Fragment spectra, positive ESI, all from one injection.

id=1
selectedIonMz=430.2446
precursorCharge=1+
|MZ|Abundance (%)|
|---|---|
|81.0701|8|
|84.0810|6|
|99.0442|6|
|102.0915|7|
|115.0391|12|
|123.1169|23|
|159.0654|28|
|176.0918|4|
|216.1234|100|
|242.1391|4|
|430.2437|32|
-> Likely COC(=O)CCC(=O)OCCN1C(C)(C)CC(OC(=O)CCC(=O)OC)CC1(C)C (C21H35NO8, [M+H]+). Likely class: Carboxylic acids and derivatives. tR 2.6 min.
Peak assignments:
430.2437 precursor
242.1391 C12H20NO4+
216.1234 C10H18NO4+
176.0918 C7H14NO4+
159.0654 C7H11O4+ (*CCOC(=O)CCC(=O)OC)
123.1169 C9H15+
115.0391 C5H7O3+ (*C(=O)CCC(=O)OC)
102.0915 C5H12NO+
99.0442 C5H7O2+
84.0810 C5H10N+ tetrahydropyridinium (piperidine type)
81.0701 C6H9+
Ranked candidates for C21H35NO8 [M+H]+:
COC(=O)CCC(=O)OCCN1C(C)(C)CC(OC(=O)CCC(=O)OC)CC1(C)C (78%)
something else (22%)

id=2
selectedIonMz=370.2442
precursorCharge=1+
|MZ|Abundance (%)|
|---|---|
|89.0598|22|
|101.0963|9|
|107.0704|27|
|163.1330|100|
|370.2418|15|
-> Tentative formulas, best first: C16H36NO8+ (score 0.88, explains 91%). The first would be C16H32O8 as [M+NH4]+. Under C16H36NO8+: main product ions: 163.1330 C8H19O3+, 107.0704 C4H11O3+, 101.0963 C6H13O+, 89.0598 C4H9O2+. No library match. tR 2.2 min.

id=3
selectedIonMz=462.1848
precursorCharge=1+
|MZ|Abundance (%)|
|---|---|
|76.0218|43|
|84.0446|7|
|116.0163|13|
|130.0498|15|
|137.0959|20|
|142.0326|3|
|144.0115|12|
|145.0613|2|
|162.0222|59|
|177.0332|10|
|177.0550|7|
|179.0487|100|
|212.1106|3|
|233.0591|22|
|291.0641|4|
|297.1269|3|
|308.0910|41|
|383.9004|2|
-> By mass alone: 137.0959 C9H13O+, 130.0498 C5H8NO3+, 84.0446 C4H6NO+. Formula: undetermined. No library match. tR 2.2 min.

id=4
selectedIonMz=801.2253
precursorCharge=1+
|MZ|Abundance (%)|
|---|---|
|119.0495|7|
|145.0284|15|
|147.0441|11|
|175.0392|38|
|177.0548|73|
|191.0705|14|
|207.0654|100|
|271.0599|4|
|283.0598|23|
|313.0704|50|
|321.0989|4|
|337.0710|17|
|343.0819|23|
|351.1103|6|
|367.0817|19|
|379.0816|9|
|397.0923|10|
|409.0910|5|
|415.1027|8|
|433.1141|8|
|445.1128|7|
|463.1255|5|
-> [M+H]+ of C38H40O19; a weak lead is 6'''-O-Sinapoylsaponarin, COc1cc(C=CC(=O)OCC2OC(Oc3cc4oc(-c5ccc(O)cc5)cc(=O)c4c(O)c3C3OC(CO)C(O)C(O)C3O)C(O)C(O)C2O)cc(OC)c1O or something close to it. Likely class: Flavonoids. tR 2.6 min.
Peak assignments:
463.1255 C22H23O11+
445.1128 C22H21O10+
433.1141 C21H21O10+
415.1027 C21H19O9+
409.0910 C22H17O8+
397.0923 C21H17O8+
379.0816 C21H15O7+
367.0817 C20H15O7+
343.0819 C18H15O7+
337.0710 C19H13O6+
313.0704 C17H13O6+
283.0598 C16H11O5+
207.0654 C11H11O4+
191.0705 C11H11O3+
177.0548 C10H9O3+
175.0392 C10H7O3+
147.0441 C9H7O2+
145.0284 C9H5O2+
119.0495 C8H7O+
Ranked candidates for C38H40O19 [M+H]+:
6'''-O-Sinapoylsaponarin, COc1cc(C=CC(=O)OCC2OC(Oc3cc4oc(-c5ccc(O)cc5)cc(=O)c4c(O)c3C3OC(CO)C(O)C(O)C3O)C(O)C(O)C2O)cc(OC)c1O (15%)
2''-O-(6-sinapoylglucosyl)isovitexin, COc1cc(C=CC(=O)OCC2OC(OC3C(c4c(O)cc5oc(-c6ccc(O)cc6)cc(=O)c5c4O)OC(CO)C(O)C3O)C(O)C(O)C2O)cc(OC)c1O (9%)
something else (76%)

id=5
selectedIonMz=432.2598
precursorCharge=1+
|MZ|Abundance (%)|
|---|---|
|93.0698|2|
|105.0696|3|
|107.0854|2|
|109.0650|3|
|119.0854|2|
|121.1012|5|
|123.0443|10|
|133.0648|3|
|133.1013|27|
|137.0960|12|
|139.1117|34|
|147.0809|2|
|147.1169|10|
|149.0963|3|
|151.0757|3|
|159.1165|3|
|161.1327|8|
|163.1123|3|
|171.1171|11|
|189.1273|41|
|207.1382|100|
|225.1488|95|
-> Tentative formulas, best first: C21H38NO8+ (score 0.85, explains 100%). The first would be C21H34O8 as [M+NH4]+. Under C21H38NO8+: assigned ions: 225.1488 C13H21O3+, 207.1382 C13H19O2+, 189.1273 C13H17O+, 171.1171 C13H15+, 161.1327 C12H17+, 147.1169 C11H15+, 139.1117 C9H15O+, 137.0960 C9H13O+, 133.1013 C10H13+, 123.0443 C7H7O2+, 121.1012 C9H13+. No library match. tR 2.3 min.

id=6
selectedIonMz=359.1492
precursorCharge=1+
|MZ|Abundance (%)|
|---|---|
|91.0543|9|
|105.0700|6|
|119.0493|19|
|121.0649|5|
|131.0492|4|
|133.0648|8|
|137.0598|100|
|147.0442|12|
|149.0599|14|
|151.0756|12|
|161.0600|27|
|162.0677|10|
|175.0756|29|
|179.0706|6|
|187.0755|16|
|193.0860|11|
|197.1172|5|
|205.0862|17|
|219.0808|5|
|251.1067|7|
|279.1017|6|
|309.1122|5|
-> Tentatively COc1cc(C(O)C(CO)Oc2ccc(C=CCO)cc2OC)ccc1O (C20H24O7, [M+H-H2O]+). tR 2.2 min.
Peak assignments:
309.1122 C19H17O4+
279.1017 C18H15O3+
251.1067 C17H15O2+
205.0862 C12H13O3+
197.1172 C11H17O3+
193.0860 C11H13O3+
187.0755 C12H11O2+
179.0706 C10H11O3+
175.0756 C11H11O2+
162.0677 C10H10O2+•
161.0600 C10H9O2+
151.0756 C9H11O2+
149.0599 C9H9O2+
147.0442 C9H7O2+
137.0598 C8H9O2+
133.0648 C9H9O+
131.0492 C9H7O+
121.0649 C8H9O+
119.0493 C8H7O+
105.0700 C8H9+
91.0543 C7H7+
Ranked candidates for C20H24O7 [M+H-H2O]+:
COc1cc(C(O)C(CO)Oc2ccc(C=CCO)cc2OC)ccc1O (59%)
something else (41%)

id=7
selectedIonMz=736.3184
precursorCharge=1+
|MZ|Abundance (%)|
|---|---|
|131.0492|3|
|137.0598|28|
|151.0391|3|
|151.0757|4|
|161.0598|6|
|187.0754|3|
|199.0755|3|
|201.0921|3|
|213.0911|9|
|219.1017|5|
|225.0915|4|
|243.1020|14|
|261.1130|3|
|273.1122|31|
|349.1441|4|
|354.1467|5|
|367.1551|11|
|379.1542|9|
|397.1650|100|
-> Tentative formulas, best first: C36H50NO15+ (score 0.60, explains 97%). The first would be C36H46O15 as [M+NH4]+. Under C36H50NO15+: fragment formulas: 397.1650 C23H25O6+, 379.1542 C23H23O5+, 367.1551 C22H23O5+, 349.1441 C22H21O4+, 273.1122 C16H17O4+, 243.1020 C15H15O3+, 219.1017 C13H15O3+, 213.0911 C14H13O2+, 161.0598 C10H9O2+, 151.0757 C9H11O2+, 137.0598 C8H9O2+. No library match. tR 2.7 min.

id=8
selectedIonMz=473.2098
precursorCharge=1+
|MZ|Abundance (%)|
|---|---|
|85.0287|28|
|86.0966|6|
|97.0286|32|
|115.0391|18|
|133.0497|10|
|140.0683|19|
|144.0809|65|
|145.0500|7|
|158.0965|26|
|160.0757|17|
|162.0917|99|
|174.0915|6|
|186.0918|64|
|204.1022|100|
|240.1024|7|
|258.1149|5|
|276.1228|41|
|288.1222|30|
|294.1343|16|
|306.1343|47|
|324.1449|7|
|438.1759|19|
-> By mass alone: 158.0965 C11H12N+, 145.0500 C6H9O4+, 144.0809 C10H10N+, 133.0497 C5H9O4+, 115.0391 C5H7O3+, 97.0286 C5H5O2+, 86.0966 C5H12N+, 85.0287 C4H5O2+. Formula: undetermined. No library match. tR 2.3 min.

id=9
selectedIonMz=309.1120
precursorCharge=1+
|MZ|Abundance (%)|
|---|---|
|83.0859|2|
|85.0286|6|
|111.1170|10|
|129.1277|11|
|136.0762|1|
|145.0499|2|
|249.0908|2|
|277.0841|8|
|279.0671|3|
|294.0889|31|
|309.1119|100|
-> Tentative composition C19H17O4+. tR 2.1 min.
Peak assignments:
309.1119 precursor
294.0889 C18H14O4+•
249.0908 C17H13O2+
145.0499 C6H9O4+
85.0286 C4H5O2+
Ranked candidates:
2-hydroxy-1,7,8-trimethoxypyrene, COc1cc2ccc3cc(O)c(OC)c4ccc(c1OC)c2c34 as [M+H]+ (7%)
COc1cc(-c2cc(CO)cc3cc(OC)c(O)cc23)ccc1O as [M+H-H2O]+ (3%)
something else (90%)

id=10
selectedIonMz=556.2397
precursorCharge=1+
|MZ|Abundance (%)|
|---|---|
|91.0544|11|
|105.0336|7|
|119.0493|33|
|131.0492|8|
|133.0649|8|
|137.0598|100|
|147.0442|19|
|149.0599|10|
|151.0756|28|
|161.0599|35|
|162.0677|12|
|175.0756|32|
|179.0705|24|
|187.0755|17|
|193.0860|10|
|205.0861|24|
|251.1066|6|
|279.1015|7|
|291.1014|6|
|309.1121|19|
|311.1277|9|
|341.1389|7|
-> [M+NH4]+ of C26H34O12; a weak lead is COc1cc(C(OC2OC(CO)C(O)C(O)C2O)C(CO)Oc2ccc(C=CCO)cc2OC)ccc1O or something close to it. tR 2.2 min.
Peak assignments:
291.1014 C19H15O3+
279.1015 C18H15O3+
251.1066 C17H15O2+
205.0861 C12H13O3+
193.0860 C11H13O3+
187.0755 C12H11O2+
179.0705 C10H11O3+
175.0756 C11H11O2+
162.0677 C10H10O2+•
161.0599 C10H9O2+
151.0756 C9H11O2+
149.0599 C9H9O2+
147.0442 C9H7O2+
137.0598 C8H9O2+
133.0649 C9H9O+
131.0492 C9H7O+
119.0493 C8H7O+
105.0336 C7H5O+
91.0544 C7H7+
Ranked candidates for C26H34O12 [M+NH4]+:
Citrusin A, COc1cc(C=CCO)ccc1OC(CO)C(O)c1ccc(OC2OC(CO)C(O)C(O)C2O)c(OC)c1 (30%)
COc1ccc(C(OC2OC(CO)C(O)C(O)C2O)C(CO)Oc2ccc(C=CCO)cc2OC)cc1O (13%)
COc1cc(C(OC2OC(CO)C(O)C(O)C2O)C(CO)Oc2ccc(C=CCO)cc2OC)ccc1O (11%)
COc1cc(C(O)C(CO)Oc2ccc(C=CCOC3OC(CO)C(O)C(O)C3O)cc2OC)ccc1O (7%)
COc1cc(C(O)C(COC2OC(CO)C(O)C(O)C2O)Oc2ccc(C=CCO)cc2OC)ccc1O (7%)
something else (32%)

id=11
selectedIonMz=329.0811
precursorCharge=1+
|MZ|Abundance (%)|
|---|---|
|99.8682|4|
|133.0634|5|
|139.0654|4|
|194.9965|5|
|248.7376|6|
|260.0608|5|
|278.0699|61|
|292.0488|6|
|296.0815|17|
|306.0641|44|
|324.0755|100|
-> Likely metal adduct ion. tR 2.6 min.

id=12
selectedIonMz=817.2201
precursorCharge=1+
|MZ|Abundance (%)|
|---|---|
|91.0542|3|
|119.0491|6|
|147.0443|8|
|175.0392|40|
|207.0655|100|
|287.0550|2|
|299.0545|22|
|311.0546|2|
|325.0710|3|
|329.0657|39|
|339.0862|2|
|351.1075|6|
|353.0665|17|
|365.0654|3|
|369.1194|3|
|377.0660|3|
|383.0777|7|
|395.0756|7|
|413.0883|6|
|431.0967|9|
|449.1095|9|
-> [M+H]+ of C38H40O20; a weak lead is 7-O-(6-sinapoylglucosyl)isoorientin, COc1cc(C=CC(=O)OCC2OC(Oc3cc4oc(-c5ccc(O)c(O)c5)cc(=O)c4c(O)c3C3OC(CO)C(O)C(O)C3O)C(O)C(O)C2O)cc(OC)c1O or something close to it. Likely class: Flavonoids. tR 2.4 min.
Peak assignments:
449.1095 C21H21O11+
431.0967 C21H19O10+
413.0883 C21H17O9+
395.0756 C21H15O8+
383.0777 C20H15O8+
353.0665 C19H13O7+
351.1075 C17H19O8+
329.0657 C17H13O7+
299.0545 C16H11O6+
207.0655 C11H11O4+
175.0392 C10H7O3+
147.0443 C9H7O2+
119.0491 C8H7O+
Ranked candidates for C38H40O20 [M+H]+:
7-O-(6-sinapoylglucosyl)isoorientin, COc1cc(C=CC(=O)OCC2OC(Oc3cc4oc(-c5ccc(O)c(O)c5)cc(=O)c4c(O)c3C3OC(CO)C(O)C(O)C3O)C(O)C(O)C2O)cc(OC)c1O (27%)
something else (73%)

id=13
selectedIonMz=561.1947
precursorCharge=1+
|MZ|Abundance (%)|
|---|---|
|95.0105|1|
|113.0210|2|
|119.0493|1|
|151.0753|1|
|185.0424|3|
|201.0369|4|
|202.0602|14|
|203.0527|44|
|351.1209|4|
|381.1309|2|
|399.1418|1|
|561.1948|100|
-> [M+Na]+ of C26H34O12; a weak lead is COc1cc(C(OC2OC(CO)C(O)C(O)C2O)C(CO)Oc2ccc(C=CCO)cc2OC)ccc1O or something close to it. Likely class: Organooxygen compounds. tR 2.2 min.
Peak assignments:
561.1948 precursor
381.1309 C20H22NaO6+
351.1209 C19H20NaO5+
203.0527 C6H12NaO6+
202.0602 C10H11NaO3+•
201.0369 C6H10NaO6+
185.0424 C6H10NaO5+
113.0210 C3H6NaO3+
Ranked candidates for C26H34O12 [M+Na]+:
COc1cc(C(OC2OC(CO)C(O)C(O)C2O)C(CO)Oc2ccc(C=CCO)cc2OC)ccc1O (23%)
COc1ccc(C(OC2OC(CO)C(O)C(O)C2O)C(CO)Oc2ccc(C=CCO)cc2OC)cc1O (10%)
Citrusin A, COc1cc(C=CCO)ccc1OC(CO)C(O)c1ccc(OC2OC(CO)C(O)C(O)C2O)c(OC)c1 (6%)
COc1cc(C(O)C(COC2OC(CO)C(O)C(O)C2O)Oc2ccc(C=CCO)cc2OC)ccc1O (5%)
something else (56%)

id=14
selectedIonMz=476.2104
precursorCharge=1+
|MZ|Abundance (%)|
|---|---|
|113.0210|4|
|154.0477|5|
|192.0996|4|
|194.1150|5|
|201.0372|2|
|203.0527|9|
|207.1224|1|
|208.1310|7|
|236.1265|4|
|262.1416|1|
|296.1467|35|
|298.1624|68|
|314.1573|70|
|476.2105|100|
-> C19H35NNaO11+; most likely C19H35NO11 as [M+Na]+. No structure assigned. tR 2.2 min.
Peak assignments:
476.2105 precursor
314.1573 C13H25NNaO6+
298.1624 C13H25NNaO5+
296.1467 C13H23NNaO5+
236.1265 C11H19NNaO3+
208.1310 C10H19NNaO2+
203.0527 C6H12NaO6+
194.1150 C9H17NNaO2+
192.0996 C9H15NNaO2+
154.0477 C5H9NNaO3+
113.0210 C3H6NaO3+

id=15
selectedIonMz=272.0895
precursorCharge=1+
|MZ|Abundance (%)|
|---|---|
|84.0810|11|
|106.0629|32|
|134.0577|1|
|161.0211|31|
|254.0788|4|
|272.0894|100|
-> C13H15NNaO4+; most likely C13H15NO4 as [M+Na]+. No structure assigned. tR 2.5 min.
Peak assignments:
272.0894 precursor
254.0788 C13H13NNaO3+
161.0211 C7H6NaO3+
106.0629 C5H9NNa+
84.0810 C5H10N+
Ranked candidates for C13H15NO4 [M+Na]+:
1-(3-hydroxybenzoyl)piperidine-2-carboxylic acid, O=C(O)C1CCCCN1C(=O)c1cccc(O)c1 (17%)
something else (83%)

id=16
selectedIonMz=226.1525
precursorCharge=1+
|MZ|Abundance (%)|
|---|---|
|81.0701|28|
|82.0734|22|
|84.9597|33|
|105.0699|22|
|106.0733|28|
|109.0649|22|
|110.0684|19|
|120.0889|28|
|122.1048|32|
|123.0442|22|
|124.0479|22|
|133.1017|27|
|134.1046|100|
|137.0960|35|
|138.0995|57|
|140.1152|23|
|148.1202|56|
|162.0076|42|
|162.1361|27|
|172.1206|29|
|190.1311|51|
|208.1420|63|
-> The ion is C13H21O3+. The selected precursor is its M+1 isotope peak. tR 2.3 min.

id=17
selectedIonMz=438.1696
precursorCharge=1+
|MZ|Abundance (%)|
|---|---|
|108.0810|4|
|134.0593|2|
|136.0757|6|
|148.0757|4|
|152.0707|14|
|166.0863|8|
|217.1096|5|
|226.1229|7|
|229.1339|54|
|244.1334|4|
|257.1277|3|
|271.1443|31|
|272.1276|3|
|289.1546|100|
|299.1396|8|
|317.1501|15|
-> Tentative formulas, best first: C20H28N3O6S+ (score 0.53, explains 93%). The first would be C20H27N3O6S as [M+H]+. Under C20H28N3O6S+: peaks explained: 317.1501 C17H21N2O4+, 299.1396 C17H19N2O3+, 289.1546 C16H21N2O3+, 271.1443 C16H19N2O2+, 244.1334 C15H18NO2+, 229.1339 C14H17N2O+, 166.0863 C9H12NO2+, 152.0707 C8H10NO2+, 136.0757 C8H10NO+, 108.0810 C7H10N+. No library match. tR 2.3 min.

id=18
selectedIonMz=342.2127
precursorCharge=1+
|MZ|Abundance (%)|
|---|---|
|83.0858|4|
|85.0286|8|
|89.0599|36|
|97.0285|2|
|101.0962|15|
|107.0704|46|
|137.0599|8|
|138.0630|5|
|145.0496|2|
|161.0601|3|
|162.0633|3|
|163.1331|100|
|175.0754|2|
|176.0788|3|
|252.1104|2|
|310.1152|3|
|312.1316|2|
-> Likely CCCCOCCOCCOC1OC(CO)C(O)C(O)C1O or a close isomer (C14H28O8, [M+NH4]+). Likely class: Organooxygen compounds. tR 2.2 min.
Peak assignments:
163.1331 C8H19O3+
137.0599 C8H9O2+
107.0704 C4H11O3+
101.0962 C6H13O+
89.0599 C4H9O2+
85.0286 C4H5O2+
83.0858 C6H11+
Ranked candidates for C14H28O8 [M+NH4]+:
CCCCOCCOCCOC1OC(CO)C(O)C(O)C1O (74%)
something else (26%)

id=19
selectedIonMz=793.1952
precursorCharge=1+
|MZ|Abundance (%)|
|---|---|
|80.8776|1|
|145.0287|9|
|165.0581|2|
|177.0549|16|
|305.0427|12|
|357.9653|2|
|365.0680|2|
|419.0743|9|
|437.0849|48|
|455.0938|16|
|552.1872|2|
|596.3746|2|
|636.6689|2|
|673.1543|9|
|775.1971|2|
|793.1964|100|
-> [M+Na]+ of C37H38O18; a weak lead is 6'''-Feruloylsaponarin, COc1cc(C=CC(=O)OCC2OC(Oc3cc4oc(-c5ccc(O)cc5)cc(=O)c4c(O)c3C3OC(CO)C(O)C(O)C3O)C(O)C(O)C2O)ccc1O or something close to it. tR 2.7 min.
Peak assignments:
793.1964 precursor
455.0938 C21H20NaO10+
437.0849 C21H18NaO9+
419.0743 C21H16NaO8+
305.0427 C16H10NaO5+
177.0549 C10H9O3+
145.0287 C9H5O2+
Ranked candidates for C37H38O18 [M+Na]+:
2''-O-(6-feruloylglucosyl)isovitexin, COc1cc(C=CC(=O)OCC2OC(OC3C(c4c(O)cc5oc(-c6ccc(O)cc6)cc(=O)c5c4O)OC(CO)C(O)C3O)C(O)C(O)C2O)ccc1O (27%)
6'''-Feruloylsaponarin, COc1cc(C=CC(=O)OCC2OC(Oc3cc4oc(-c5ccc(O)cc5)cc(=O)c4c(O)c3C3OC(CO)C(O)C(O)C3O)C(O)C(O)C2O)ccc1O (12%)
something else (61%)

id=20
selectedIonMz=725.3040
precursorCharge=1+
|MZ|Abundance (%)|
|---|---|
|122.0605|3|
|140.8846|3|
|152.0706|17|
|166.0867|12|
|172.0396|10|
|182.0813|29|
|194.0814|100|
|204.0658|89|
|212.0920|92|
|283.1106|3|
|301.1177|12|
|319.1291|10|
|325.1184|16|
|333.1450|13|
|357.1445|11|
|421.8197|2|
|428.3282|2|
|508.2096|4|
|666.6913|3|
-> By mass alone: 166.0867 C9H12NO2+, 152.0706 C8H10NO2+. Tentative formulas, best first: C36H45N4O12+ (score 0.09, explains 94%). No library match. tR 2.6 min.

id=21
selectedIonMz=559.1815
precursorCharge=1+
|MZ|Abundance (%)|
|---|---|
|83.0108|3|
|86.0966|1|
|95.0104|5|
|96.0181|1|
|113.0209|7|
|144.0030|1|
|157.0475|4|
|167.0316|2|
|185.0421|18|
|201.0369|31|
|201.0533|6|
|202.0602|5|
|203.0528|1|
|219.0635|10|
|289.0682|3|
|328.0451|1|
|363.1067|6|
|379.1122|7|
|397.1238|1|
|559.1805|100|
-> Tentative composition C26H32NaO12+. This scan alone may not settle the call. tR 2.6 min.
Peak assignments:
559.1805 precursor
289.0682 C13H14NaO6+
219.0635 C10H12NaO4+
202.0602 C10H11NaO3+•
201.0533 C10H10NaO3+
201.0369 C6H10NaO6+
185.0421 C6H10NaO5+
167.0316 C6H8NaO4+
157.0475 C5H10NaO4+
113.0209 C3H6NaO3+
95.0104 C3H4NaO2+
83.0108 C2H4NaO2+

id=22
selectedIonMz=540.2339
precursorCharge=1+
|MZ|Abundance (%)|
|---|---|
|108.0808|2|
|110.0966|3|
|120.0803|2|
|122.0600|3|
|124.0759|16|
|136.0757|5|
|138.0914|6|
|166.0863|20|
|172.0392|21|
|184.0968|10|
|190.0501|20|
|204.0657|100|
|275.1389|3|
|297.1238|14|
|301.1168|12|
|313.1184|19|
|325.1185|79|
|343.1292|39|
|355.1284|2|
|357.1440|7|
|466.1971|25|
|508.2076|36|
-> Tentative composition C28H34N3O8+. tR 2.6 min.
Peak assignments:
508.2076 C27H30N3O7+
466.1971 C25H28N3O6+
357.1440 C19H21N2O5+
343.1292 C18H19N2O5+
325.1185 C18H17N2O4+
313.1184 C17H17N2O4+
301.1168 C13H19NO7+•
297.1238 C17H17N2O3+
204.0657 C11H10NO3+
190.0501 C10H8NO3+
184.0968 C9H14NO3+
172.0392 C10H6NO2+
166.0863 C9H12NO2+
138.0914 C8H12NO+
136.0757 C8H10NO+
124.0759 C7H10NO+

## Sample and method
Source: Cucumis melo
MS platform: Q Exactive
Run details: treatment: Bacillus FZB42; material: stem 5
Study: bacterized plants
